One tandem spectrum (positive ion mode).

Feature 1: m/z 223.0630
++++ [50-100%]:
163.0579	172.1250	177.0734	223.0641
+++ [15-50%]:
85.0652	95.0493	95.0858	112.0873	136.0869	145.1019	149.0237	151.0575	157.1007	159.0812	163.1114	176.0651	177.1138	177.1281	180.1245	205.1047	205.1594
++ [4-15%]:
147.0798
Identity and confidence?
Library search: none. No confident formula. Low-mass fragments fit 136.0869 C7H10N3+, 95.0858 C7H11+, 95.0493 C6H7O+, 85.0652 C5H9O+. Observed at 11.3 min.

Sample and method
Source given for the study: environmental samples
Instrument: Q Exactive
Study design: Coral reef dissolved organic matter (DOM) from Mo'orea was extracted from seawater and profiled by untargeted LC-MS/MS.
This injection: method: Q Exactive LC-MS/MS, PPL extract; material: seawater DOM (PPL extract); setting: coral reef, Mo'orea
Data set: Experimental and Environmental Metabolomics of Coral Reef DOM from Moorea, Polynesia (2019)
